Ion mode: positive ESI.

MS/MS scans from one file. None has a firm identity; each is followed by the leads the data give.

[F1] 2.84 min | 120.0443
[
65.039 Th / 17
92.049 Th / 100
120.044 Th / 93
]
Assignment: C7H6NO+; most likely C7H5NO as [M+H]+. No structure assigned. Estimated probability 0.86.
Annotated peaks: 65.039 C5H5+ (loss of C2HNO) | 92.049 C6H6N+ (loss of CO) | 120.044 C7H6NO+ (precursor)
Possible structures for C7H5NO [M+H]+ (probability): Anthranil, c1ccc2nocc2c1: 0.30 | none of these: 0.70

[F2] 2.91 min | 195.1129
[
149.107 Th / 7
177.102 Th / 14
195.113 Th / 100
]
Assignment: C10H15N2O2+; most likely C10H14N2O2 as [M+H]+. No structure assigned. Estimated probability 0.93.
Annotated peaks: 149.107 C9H13N2+ (loss of CH2O2) | 177.102 C10H13N2O+ (loss of H2O) | 195.113 C10H15N2O2+ (precursor)
Possible structures for C10H14N2O2 [M+H]+ (probability): Cc1nc(C)c(CCC(=O)O)nc1C (in silico): 0.14 | none of these: 0.86

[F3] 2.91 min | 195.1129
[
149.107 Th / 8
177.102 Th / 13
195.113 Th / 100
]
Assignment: C10H15N2O2+; most likely C10H14N2O2 as [M+H]+. No structure assigned. Estimated probability 0.93.
Annotated peaks: 149.107 C9H13N2+ (loss of CH2O2) | 177.102 C10H13N2O+ (loss of H2O) | 195.113 C10H15N2O2+ (precursor)
Possible structures for C10H14N2O2 [M+H]+ (probability): Cc1nc(C)c(CCC(=O)O)nc1C (in silico): 0.14 | none of these: 0.86

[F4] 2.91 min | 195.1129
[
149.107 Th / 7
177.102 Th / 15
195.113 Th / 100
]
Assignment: C10H15N2O2+; most likely C10H14N2O2 as [M+H]+. No structure assigned. Estimated probability 0.93.
Annotated peaks: 149.107 C9H13N2+ (loss of CH2O2) | 177.102 C10H13N2O+ (loss of H2O) | 195.113 C10H15N2O2+ (precursor)
Possible structures for C10H14N2O2 [M+H]+ (probability): Cc1nc(C)c(CCC(=O)O)nc1C (in silico): 0.14 | none of these: 0.86

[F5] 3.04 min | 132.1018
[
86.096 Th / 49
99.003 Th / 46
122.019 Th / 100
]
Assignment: C6H14NO2+; most likely C6H13NO2 as [M+H]+. No structure assigned. Much of the strong signal is not assigned to this ion.

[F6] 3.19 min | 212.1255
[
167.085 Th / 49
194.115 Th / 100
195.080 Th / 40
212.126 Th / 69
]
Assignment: Best ion formula, uncertain: C9H19NNaO3+. Estimated probability 0.65.
Annotated peaks: 194.115 C9H17NNaO2+ (loss of H2O) | 212.126 C9H19NNaO3+ (precursor)

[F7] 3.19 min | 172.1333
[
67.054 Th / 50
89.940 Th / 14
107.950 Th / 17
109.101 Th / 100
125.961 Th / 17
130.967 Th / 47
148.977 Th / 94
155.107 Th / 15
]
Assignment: C9H18NO2+; most likely C9H14O2 as [M+NH4]+. No structure assigned. Much of the strong signal is not assigned to this ion.

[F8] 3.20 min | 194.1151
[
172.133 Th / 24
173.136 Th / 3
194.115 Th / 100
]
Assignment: The ion is C9H17NNaO2+. Another ion of the same compound would help confirm this.

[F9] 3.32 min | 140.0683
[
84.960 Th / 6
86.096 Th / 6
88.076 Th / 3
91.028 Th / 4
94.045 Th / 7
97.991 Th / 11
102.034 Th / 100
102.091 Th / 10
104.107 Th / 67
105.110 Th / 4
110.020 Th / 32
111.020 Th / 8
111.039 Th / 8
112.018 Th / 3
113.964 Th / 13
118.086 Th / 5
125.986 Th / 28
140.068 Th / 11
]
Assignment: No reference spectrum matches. No formula scored well.

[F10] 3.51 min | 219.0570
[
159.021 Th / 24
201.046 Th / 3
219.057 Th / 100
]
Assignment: Best ion formula, uncertain: C12H12O2P+.

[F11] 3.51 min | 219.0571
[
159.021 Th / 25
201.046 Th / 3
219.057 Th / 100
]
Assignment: Best ion formula, uncertain: C12H12O2P+.

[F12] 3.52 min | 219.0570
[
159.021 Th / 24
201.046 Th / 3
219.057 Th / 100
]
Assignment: Best ion formula, uncertain: C12H12O2P+.

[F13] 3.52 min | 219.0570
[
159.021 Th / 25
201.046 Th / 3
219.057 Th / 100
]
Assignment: Best ion formula, uncertain: C12H12O2P+.

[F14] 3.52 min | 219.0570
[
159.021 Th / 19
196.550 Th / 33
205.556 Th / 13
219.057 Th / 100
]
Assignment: Best ion formula, uncertain: C12H12O2P+. This scan alone may not settle the call.

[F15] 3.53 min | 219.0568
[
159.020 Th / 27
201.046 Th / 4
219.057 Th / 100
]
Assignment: Best ion formula, uncertain: C12H12O2P+.

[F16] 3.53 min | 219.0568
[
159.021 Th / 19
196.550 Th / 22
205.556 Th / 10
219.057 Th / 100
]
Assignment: Best ion formula, uncertain: C12H12O2P+. This scan alone may not settle the call.

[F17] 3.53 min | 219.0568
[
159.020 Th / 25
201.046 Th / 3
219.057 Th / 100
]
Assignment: Best ion formula, uncertain: C12H12O2P+.

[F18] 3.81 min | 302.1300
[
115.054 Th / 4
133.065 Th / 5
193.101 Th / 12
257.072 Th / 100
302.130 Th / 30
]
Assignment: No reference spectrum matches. Formula candidates: C17H21NO2P+ (score 0.74, explains 100%); C18H21ClNO+ (score 0.17, explains 100%). The first would be C17H20NO2P as [M+H]+. Mass differences fit C2H7N to 257.072.

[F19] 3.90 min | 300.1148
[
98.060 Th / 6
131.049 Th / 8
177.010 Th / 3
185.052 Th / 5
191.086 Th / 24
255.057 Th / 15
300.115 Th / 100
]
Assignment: Best ion formula, uncertain: C17H19NO2P+.
